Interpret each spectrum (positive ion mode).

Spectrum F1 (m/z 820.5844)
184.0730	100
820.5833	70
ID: Ion formula probably C47H83NO8P+. Likely class: Glycerophospholipids.

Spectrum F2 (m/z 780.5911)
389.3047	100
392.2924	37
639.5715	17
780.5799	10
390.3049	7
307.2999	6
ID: Mass differences fit C2H8NO4P to 639.5715. A weak lead: PE O-40:5, C45H82NO7P, [M+H]+.

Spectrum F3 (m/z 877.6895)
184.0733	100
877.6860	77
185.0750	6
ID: Likely the lipid PC O-44:6 (C52H94NO7P, [M+H]+). What was isolated is the M+1 isotope of that ion.

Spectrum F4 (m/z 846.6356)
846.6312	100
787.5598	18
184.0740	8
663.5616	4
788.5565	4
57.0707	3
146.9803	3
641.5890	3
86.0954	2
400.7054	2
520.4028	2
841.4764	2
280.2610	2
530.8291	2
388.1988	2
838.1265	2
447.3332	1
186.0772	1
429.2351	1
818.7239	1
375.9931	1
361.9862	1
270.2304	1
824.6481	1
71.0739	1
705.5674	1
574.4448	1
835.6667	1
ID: Mass differences fit C3H9N to 787.5598. Likely the lipid PC O-40:4 (C48H90NO7P, [M+Na]+).

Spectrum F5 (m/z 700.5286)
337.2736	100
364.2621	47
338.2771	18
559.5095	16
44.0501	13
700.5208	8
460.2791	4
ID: Mass differences fit C2H8NO4P to 559.5095. A weak lead: PE O-34:3, C39H74NO7P, [M+H]+.

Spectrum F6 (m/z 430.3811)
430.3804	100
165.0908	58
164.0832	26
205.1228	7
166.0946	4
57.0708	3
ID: Formula candidates: C25H53NO2P+ (70% of fragment height).

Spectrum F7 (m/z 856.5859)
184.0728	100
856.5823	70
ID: Ion formula probably C50H83NO8P+. Likely class: Glycerophospholipids.

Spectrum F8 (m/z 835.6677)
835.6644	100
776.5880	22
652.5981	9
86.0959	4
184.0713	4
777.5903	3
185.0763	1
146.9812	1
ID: The ion is C47H93N2NaO6P+.

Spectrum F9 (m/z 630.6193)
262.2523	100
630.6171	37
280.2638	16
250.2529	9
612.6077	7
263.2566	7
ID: A weak lead: Cer 42:2;O2, C42H81NO3, [M+H-H2O]+.

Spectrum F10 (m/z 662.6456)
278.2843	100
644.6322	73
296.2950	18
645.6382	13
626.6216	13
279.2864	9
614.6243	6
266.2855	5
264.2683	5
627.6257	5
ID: Mass differences fit H2O to 644.6322, 2 H2O to 626.6216. A weak lead: Cer 43:2;O2, C43H83NO3, [M+H]+.

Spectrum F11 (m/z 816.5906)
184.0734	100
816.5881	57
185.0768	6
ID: Ion formula probably C46H84NNaO7P+. Likely class: Glycerophospholipids.

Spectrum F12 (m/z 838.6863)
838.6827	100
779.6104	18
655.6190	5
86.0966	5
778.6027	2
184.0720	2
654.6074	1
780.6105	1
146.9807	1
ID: Mass differences fit C3H9N to 779.6104. Fragments with one fitting formula: 86.0966 C5H12N+.

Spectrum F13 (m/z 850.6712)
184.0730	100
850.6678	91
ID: Likely the lipid PC O-42:5 (C50H92NO7P, [M+H]+).

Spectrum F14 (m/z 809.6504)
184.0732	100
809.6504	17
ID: Likely formula C47H89N2O6P ([M+H]+, ion C47H90N2O6P+).

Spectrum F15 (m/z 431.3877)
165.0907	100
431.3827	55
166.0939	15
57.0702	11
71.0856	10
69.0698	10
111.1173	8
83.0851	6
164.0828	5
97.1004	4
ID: Fragments with one fitting formula: 111.1173 C8H15+, 83.0851 C6H11+, 71.0856 C5H11+, 69.0698 C5H9+, 57.0702 C4H9+. Formula candidates: C29H51O2+ (68% of fragment height). If right, neutral C29H50O2, [M+H]+.

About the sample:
Organism: Homo sapiens
MS platform: 6545 Q-TOF LC/MS
Dose: 40 uL injection
Data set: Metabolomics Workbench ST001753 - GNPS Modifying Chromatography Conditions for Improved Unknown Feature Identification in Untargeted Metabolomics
